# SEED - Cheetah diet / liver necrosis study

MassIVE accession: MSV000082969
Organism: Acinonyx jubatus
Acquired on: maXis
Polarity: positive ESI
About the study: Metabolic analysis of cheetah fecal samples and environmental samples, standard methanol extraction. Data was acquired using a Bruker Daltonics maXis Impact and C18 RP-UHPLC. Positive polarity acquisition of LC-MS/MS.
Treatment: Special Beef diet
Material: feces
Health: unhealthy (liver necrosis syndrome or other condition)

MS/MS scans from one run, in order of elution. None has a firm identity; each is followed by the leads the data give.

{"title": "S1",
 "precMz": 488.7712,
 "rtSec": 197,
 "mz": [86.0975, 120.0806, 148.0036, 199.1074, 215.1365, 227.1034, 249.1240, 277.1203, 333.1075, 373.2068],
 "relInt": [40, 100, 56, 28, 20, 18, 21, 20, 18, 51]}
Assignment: Small ions: 120.0806 C8H10N+.

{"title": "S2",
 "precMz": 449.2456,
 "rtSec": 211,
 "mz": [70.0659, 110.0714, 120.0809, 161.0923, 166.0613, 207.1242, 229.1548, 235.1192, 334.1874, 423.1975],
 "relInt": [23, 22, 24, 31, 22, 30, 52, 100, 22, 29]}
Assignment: Likely magnesium adduct ion: MgC17H37N4O8+.

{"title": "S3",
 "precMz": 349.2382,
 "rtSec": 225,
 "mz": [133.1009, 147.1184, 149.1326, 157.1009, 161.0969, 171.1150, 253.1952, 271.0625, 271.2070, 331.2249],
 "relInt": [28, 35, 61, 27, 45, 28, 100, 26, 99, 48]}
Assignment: Ion C21H33O4+, likely [M+H]+ of C21H32O4; structure open. Likely class: Steroids and steroid derivatives.
Assigned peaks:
- 271.2070 C19H27O+ (loss of C2H6O3)
- 253.1952 C19H25+ (loss of C2H8O4)
- 161.0969 C11H13O+ (loss of C10H20O3)
- 157.1009 C12H13+ (loss of C9H20O4)
- 149.1326 C11H17+
- 133.1009 C10H13+
Chance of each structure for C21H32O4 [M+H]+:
- 44% CC(=O)C1(O)CCC2C3CCC4CC(O)CCC4(C)C3C(=O)CC21C
- 30% Alfadolone, CC12CC(=O)C3C(CCC4CC(O)CCC43C)C1CCC2C(=O)CO
- 6% CC(=O)C1(O)CCC2C3CC(=O)C4CC(O)CCC4(C)C3CCC21C
- 20% something else

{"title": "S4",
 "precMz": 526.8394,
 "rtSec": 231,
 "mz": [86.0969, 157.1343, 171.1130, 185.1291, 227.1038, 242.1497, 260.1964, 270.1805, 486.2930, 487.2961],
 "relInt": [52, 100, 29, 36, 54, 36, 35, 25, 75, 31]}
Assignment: Small ions: 171.1130 C8H15N2O2+, 157.1343 C8H17N2O+, 86.0969 C5H12N+.

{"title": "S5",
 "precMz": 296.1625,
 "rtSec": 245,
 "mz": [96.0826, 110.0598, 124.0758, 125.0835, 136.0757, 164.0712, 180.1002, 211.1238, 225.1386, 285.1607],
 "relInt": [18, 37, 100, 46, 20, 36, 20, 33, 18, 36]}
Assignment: Tentative formulas, best first: C12H27NO5P+ 0.19. Small ions: 136.0757 C8H10NO+, 124.0758 C7H10NO+, 110.0598 C6H8NO+.

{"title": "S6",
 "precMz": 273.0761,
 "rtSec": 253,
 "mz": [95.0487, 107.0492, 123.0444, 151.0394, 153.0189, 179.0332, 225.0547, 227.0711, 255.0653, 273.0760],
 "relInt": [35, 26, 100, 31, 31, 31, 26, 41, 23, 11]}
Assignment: [M+H]+ of C15H12O5; best candidate, uncertain: BIDD:ER0071, O=C1c2c(O)cc(O)cc2OCC1c1ccc(O)cc1. Likely class: Isoflavonoids.
Assigned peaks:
- 273.0760 C15H13O5+ precursor
- 255.0653 C15H11O4+ (loss of H2O)
- 227.0711 C14H11O3+ (loss of CH2O2)
- 225.0547 C14H9O3+ (loss of CH4O2)
- 153.0189 C7H5O4+ (loss of C8H8O)
- 151.0394 C8H7O3+ (loss of C7H6O2)
- 123.0444 C7H7O2+ (loss of C8H6O3)
- 107.0492 C7H7O+ (loss of C8H6O4)
- 95.0487 C6H7O+ (loss of C9H6O4)
Chance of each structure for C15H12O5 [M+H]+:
- 51% BIDD:ER0071, O=C1c2c(O)cc(O)cc2OCC1c1ccc(O)cc1
- 18% 6-Hydroxydihydrodaidzein, O=C1c2cc(O)c(O)cc2OCC1c1ccc(O)cc1
- 5% 8-Hydroxydihydrodaidzein, O=C1c2ccc(O)c(O)c2OCC1c1ccc(O)cc1
- 4% 7,8-dihydroxy-3-(4-hydroxyphenyl)-3,4-dihydrochromen-2-one, O=C1Oc2c(ccc(O)c2O)CC1c1ccc(O)cc1
- 22% something else

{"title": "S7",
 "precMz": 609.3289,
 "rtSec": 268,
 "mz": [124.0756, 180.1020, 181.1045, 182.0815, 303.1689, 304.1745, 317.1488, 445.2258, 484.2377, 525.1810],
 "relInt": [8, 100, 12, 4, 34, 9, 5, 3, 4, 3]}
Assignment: Ion C33H45N4O7+, likely [M+H]+ of C33H44N4O7; structure open. Likely class: Tetrapyrroles and derivatives.
Assigned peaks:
- 180.1020 C10H14NO2+
- 124.0756 C7H10NO+
Chance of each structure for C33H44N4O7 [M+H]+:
- 30% CCC1=C(C)C(Cc2[nH]c(Cc3[nH]c(CC4NC(=O)C(C)=C4CCO)c(C)c3CCC(=O)O)c(CCC(=O)O)c2C)NC1=O
- 4% CC=C1C(=O)NC(Cc2[nH]c(Cc3[nH]c(=CC4NC(=O)C(C)C4CC)c(=CO)c3CCC(=O)O)c(CCC(=O)O)c2C)C1C
- 4% CCC1C(=O)NC(Cc2[nH]c(Cc3[nH]c(C=C4NC(=O)C(C)C4CC)c(C)c3CCC(=O)O)c(CCC(=O)O)c2C)C1=CO
- 62% something else

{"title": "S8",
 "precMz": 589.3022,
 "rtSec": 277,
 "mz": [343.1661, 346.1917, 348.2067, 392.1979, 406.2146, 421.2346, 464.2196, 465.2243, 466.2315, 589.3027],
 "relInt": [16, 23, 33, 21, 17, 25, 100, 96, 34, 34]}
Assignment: Ion C33H41N4O6+, likely [M+H]+ of C33H40N4O6; structure open. Likely class: Tetrapyrroles and derivatives.
Assigned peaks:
- 589.3027 C33H41N4O6+ precursor
- 464.2196 C26H30N3O5+ (loss of C7H11NO)
- 421.2346 C22H33N2O6+ (loss of C11H8N2)
- 392.1979 C23H26N3O3+ (loss of C10H15NO3)
- 348.2067 C22H26N3O+
- 346.1917 C22H24N3O+
- 343.1661 C19H23N2O4+
Chance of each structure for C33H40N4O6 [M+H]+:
- 13% CC=C1C(=CC2=NC(=Cc3[nH]c(CC4NC(=O)C(CC)=C4C)c(C)c3CCC(=O)O)C(CCC(=O)O)=C2C)NC(=O)C1C (in silico)
- 87% something else
